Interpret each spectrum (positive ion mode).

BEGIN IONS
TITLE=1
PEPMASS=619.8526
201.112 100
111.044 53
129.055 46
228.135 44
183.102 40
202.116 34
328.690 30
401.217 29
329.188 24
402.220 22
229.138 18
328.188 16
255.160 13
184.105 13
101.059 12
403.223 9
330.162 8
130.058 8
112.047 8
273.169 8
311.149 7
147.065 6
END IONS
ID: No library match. Formula: undetermined. Low-mass fragments fit 147.065 C6H11O4+, 129.055 C6H9O3+, 111.044 C6H7O2+, 101.059 C5H9O2+. It comes off at 14.1 min.

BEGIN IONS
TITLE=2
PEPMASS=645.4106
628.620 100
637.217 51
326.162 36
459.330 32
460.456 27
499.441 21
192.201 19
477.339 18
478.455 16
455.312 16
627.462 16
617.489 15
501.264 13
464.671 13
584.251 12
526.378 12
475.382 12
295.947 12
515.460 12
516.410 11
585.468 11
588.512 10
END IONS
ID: Composition C36H57N2O8+; not identified further. Another ion of the same compound would help confirm this. Much of the strong signal is not assigned to this ion. It comes off at 15.3 min.

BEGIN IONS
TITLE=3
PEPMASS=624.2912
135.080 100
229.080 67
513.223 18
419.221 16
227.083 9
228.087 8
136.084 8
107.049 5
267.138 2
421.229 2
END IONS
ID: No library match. Formula: undetermined. Low-mass fragments fit 135.080 C9H11O+, 107.049 C7H7O+. It comes off at 13.4 min.

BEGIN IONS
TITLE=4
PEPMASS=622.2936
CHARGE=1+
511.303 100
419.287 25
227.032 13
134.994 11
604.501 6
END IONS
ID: Ion C36H45ClNO6+, likely [M+NH4]+ of C36H41ClO6; structure open. This scan alone may not settle the call. Confidence 0.90. It comes off at 13.3 min.
Fragment ions: 227.032: C7H12ClO6+ | 511.303: C31H43O6+ (loss of C5H2ClN)
Structure candidates for C36H41ClO6 [M+NH4]+, most likely first: CC(C)(c1ccc(O)cc1)c1ccc(OCC(O)COc2ccc(C(C)(C)c3ccc(OCC(O)CCl)cc3)cc2)cc1 (in silico): 0.18 | other: 0.82

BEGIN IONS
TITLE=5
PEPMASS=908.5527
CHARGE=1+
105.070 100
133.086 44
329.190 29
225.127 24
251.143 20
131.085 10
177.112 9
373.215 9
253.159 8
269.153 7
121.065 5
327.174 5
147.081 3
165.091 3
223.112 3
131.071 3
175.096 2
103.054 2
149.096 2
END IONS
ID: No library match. Formula: undetermined. Low-mass fragments fit 133.086 C6H13O3+, 131.085 C10H11+, 121.065 C8H9O+, 105.070 C8H9+. Often a marker: 133.086 (polyethylene glycol unit); isomers are possible. It comes off at 16.4 min.

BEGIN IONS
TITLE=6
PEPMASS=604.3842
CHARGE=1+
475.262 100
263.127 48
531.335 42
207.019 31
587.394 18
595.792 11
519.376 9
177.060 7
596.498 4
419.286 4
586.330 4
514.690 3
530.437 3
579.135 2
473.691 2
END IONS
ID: Composition C34H54NO8+; not identified further. This scan alone may not settle the call. Much of the strong signal is not assigned to this ion. It comes off at 15.3 min.

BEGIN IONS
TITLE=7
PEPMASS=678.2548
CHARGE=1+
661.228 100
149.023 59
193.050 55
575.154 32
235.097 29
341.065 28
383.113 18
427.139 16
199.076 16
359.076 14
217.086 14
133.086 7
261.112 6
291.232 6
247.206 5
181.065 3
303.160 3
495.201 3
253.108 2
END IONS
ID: Ion C36H40NO12+, likely [M+NH4]+ of C36H36O12; structure open. Confidence 0.71. It comes off at 14.9 min.
Fragment ions: 133.086: C6H13O3+ | 149.023: C8H5O3+ | 193.050: C10H9O4+ | 199.076: C13H11O2+ | 217.086: C13H13O3+ | 235.097: C13H15O4+ | 247.206: C17H27O+ | 261.112: C15H17O4+ | 291.232: C19H31O2+ | 341.065: C18H13O7+ | 359.076: C18H15O8+ | 383.113: C21H19O7+ | 427.139: C23H23O8+ | 575.154: C31H27O11+ (loss of C5H13NO) | 661.228: C36H37O12+ (loss of NH3)
Structure candidates for C36H36O12 [M+NH4]+, most likely first: CC1(C)COC(=O)c2ccc(cc2)C(=O)OCCOC(=O)c2ccc(cc2)C(=O)OCC(C)(C)COC(=O)c2ccc(cc2)C(=O)OC1 (in silico): 0.06 | CC1(C)COC(=O)c2cccc(c2)C(=O)OCCOC(=O)c2cccc(c2)C(=O)OCC(C)(C)COC(=O)c2cccc(c2)C(=O)OC1 (in silico): 0.05 | other: 0.89

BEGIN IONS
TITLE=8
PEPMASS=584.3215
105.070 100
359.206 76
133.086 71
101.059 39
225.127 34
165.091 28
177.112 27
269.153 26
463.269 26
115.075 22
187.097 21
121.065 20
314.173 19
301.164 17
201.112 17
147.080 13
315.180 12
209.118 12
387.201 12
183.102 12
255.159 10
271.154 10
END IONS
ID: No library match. Ranked ion formulas (unconfirmed): C33H46NO8+ (100% of fragment height). Under C33H46NO8+: fragments: 463.269 C26H39O7+, 387.201 C19H31O8+, 359.206 C18H31O7+, 315.180 C16H27O6+, 301.164 C15H25O6+, 271.154 C14H23O5+, 269.153 C18H21O2+, 255.159 C14H23O4+, 225.127 C16H17O+, 209.118 C12H17O3+, 201.112 C10H17O4+, 187.097 C9H15O4+, 183.102 C10H15O3+, 165.091 C10H13O2+, 147.080 C10H11O+, 121.065 C8H9O+, 115.075 C6H11O2+, 105.070 C8H9+, 101.059 C5H9O2+. It comes off at 13.5 min.

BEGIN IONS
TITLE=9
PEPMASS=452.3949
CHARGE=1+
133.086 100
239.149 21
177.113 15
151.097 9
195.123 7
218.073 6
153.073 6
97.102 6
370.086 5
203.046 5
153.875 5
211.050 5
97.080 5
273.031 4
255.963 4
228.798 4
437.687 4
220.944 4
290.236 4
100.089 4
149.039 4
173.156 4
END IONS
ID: Tentatively CCCCCCCCCCCCCCOCCOCCOCCOCCOCCO or a related isomer (C24H50O6, [M+NH4]+). Confidence 0.52. It comes off at 16.4 min.
Fragment ions: 97.102: C7H13+ | 151.097: C6H15O4+ | 195.123: C8H19O5+ | 239.149: C10H23O6+
Structure candidates for C24H50O6 [M+NH4]+, most likely first: CCCCCCCCCCCCCCOCCOCCOCCOCCOCCO: 0.43 | other: 0.57

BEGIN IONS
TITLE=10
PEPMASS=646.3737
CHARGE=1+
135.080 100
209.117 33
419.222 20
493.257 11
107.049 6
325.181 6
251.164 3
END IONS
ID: Ion C39H52NO7+, likely [M+NH4]+ of C39H48O7; structure open. Confidence 0.95. It comes off at 14.7 min.
Fragment ions: 107.049: C7H7O+ | 135.080: C9H11O+ | 209.117: C12H17O3+ | 325.181: C21H25O3+ | 419.222: C27H31O4+ | 493.257: C30H37O6+ (loss of C9H15NO)
Structure candidates for C39H48O7 [M+NH4]+, most likely first: CC(C)OCC(O)COc1ccc(C(C)(C)c2ccc(OCC(O)COc3ccc(C(C)(C)c4ccc(O)cc4)cc3)cc2)cc1 (in silico): 0.14 | CC(C)Oc1ccc(C(C)(C)c2ccc(OCC(O)COc3ccc(C(C)(C)c4ccc(OCC(O)CO)cc4)cc3)cc2)cc1 (in silico): 0.04 | other: 0.82

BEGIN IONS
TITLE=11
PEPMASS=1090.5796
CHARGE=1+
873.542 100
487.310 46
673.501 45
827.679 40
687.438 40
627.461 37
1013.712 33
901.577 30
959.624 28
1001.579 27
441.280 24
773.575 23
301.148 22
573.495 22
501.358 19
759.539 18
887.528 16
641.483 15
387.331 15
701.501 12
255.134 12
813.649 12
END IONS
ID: Ion formula probably C53H88NO22+. Confidence 0.83. It comes off at 15.2 min.
Fragment ions: 441.280: C31H37O2+ | 487.310: C22H47O11+ | 501.358: C31H49O5+ | 627.461: C39H63O6+ | 641.483: C33H69O11+ | 701.501: C42H69O8+ | 759.539: C45H75O9+ | 773.575: C43H81O11+ | 873.542: C42H81O18+ | 901.577: C47H83NO15+•

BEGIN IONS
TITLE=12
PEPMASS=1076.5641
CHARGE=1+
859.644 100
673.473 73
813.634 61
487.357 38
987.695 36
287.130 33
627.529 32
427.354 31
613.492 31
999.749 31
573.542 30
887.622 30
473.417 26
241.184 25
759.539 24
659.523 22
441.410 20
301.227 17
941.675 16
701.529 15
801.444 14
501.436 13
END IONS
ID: Ion formula probably C52H86NO22+. This scan alone may not settle the call. It comes off at 14.2 min.

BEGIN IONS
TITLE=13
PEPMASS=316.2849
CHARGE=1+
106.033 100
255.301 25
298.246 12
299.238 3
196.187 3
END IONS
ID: Ion formula probably C18H38NO3+. Much of the strong signal is not assigned to this ion. It comes off at 16.4 min.

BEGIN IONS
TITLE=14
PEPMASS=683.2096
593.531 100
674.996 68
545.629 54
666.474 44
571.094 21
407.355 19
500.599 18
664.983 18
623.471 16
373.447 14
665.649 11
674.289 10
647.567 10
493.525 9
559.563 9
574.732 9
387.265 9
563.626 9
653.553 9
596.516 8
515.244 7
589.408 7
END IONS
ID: Ion formula probably C36H36NaO12+. Another ion of the same compound would help confirm this. It comes off at 15.1 min.

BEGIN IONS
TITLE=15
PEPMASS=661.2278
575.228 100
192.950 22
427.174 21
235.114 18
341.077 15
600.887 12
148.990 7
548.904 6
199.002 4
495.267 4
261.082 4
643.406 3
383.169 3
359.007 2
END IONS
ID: Ion formula probably C36H37O12+. This scan alone may not settle the call. Confidence 0.70. It comes off at 15.0 min.
Fragment ions: 427.174: C24H27O7+ | 575.228: C33H35O9+ (loss of C3H2O3)
Structure candidates for C36H36O12 [M+H]+, most likely first: CC1(C)COC(=O)c2ccccc2C(=O)OCCOC(=O)c2ccccc2C(=O)OCC(C)(C)COC(=O)c2ccccc2C(=O)OC1 (in silico): 0.10 | other: 0.90

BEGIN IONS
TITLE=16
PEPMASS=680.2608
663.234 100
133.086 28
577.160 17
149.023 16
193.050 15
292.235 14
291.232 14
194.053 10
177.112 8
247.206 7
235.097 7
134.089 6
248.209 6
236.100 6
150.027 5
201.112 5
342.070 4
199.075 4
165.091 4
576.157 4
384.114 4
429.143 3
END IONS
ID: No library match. Ranked ion formulas (unconfirmed): C38H38N3O9+ (93% of fragment height). Precursor loses NH3 to 663.234. Low-mass fragments fit 133.086 C6H13O3+. Often a marker: 133.086 (polyethylene glycol unit); isomers are possible. It comes off at 15.1 min.

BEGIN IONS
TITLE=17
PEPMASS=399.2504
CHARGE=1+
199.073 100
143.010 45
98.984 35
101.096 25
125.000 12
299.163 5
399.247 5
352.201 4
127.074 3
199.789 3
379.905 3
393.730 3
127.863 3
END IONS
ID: Likely Tri(butoxyethyl)phosphate, CCCCOCCOP(=O)(OCCOCCCC)OCCOCCCC (C18H39O7P, [M+H]+). Confidence 0.88. It comes off at 13.0 min.
Fragment ions: 98.984: H4O4P+ | 101.096: C6H13O+ (*CCOCCCC) | 125.000: C2H6O4P+ | 143.010: C2H8O5P+ | 199.073: C6H16O5P+ | 299.163: C12H28O6P+ (*OP(=O)(OCCOCCCC)OCCOCCCC) | 399.247: C18H40O7P+ (precursor)
Structure candidates for C18H39O7P [M+H]+, most likely first: Tri(butoxyethyl)phosphate, CCCCOCCOP(=O)(OCCOCCCC)OCCOCCCC: 0.88 | other: 0.12

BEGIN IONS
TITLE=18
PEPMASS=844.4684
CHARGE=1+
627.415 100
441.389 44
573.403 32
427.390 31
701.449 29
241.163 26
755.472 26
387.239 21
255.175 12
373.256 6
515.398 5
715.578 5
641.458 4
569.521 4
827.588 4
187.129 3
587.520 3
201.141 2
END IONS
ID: Ion formula probably C42H70NO16+. This scan alone may not settle the call. Confidence 0.90. It comes off at 15.7 min.
Fragment ions: 387.239: C20H35O7+ | 573.403: C34H55NO6+• | 627.415: C37H57NO7+•

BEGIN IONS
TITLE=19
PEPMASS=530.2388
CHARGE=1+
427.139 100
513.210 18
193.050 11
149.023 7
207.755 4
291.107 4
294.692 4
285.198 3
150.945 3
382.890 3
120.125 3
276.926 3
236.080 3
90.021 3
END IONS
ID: Ion C28H36NO9+, likely [M+NH4]+ of C28H32O9; structure open. Confidence 0.72. It comes off at 15.0 min.
Fragment ions: 149.023: C8H5O3+ | 193.050: C10H9O4+ | 427.139: C23H23O8+ (loss of C5H13NO) | 513.210: C28H33O9+ (loss of NH3)

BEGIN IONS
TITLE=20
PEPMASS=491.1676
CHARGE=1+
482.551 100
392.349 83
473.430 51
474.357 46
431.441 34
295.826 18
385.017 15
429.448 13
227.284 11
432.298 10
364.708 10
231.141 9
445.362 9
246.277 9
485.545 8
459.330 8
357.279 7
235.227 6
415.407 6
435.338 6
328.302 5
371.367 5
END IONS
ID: Ion formula probably C26H28NaO8+. Another ion of the same compound would help confirm this. Much of the strong signal is not assigned to this ion. It comes off at 13.2 min.

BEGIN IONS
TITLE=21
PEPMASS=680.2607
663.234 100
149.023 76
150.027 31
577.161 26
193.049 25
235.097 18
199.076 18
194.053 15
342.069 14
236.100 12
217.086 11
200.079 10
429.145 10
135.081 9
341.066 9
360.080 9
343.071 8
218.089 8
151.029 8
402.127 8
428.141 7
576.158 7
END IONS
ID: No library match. Ranked ion formulas (unconfirmed): C38H38N3O9+ (97% of fragment height); C32H40F2N3O11+ (100% of fragment height). Precursor loses NH3 to 663.234. Low-mass fragments fit 135.081 C9H11O+. It comes off at 16.2 min.

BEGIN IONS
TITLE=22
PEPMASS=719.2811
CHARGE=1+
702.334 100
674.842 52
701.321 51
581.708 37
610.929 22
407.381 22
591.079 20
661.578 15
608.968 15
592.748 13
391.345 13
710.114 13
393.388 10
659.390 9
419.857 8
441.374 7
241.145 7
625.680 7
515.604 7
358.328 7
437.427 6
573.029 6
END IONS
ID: Ion formula probably C38H43N2O12+. Another ion of the same compound would help confirm this. Much of the strong signal is not assigned to this ion. It comes off at 15.0 min.

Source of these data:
Organism or sample type: Homo sapiens
MS platform: LTQ Orbitrap Velos
Study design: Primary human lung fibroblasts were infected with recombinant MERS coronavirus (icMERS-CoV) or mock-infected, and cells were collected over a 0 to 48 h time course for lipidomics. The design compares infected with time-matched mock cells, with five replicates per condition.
Time: 12 h
Material: primary lung fibroblasts
Method: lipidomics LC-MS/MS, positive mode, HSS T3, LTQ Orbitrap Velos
Treatment: icMERS-CoV infection
Data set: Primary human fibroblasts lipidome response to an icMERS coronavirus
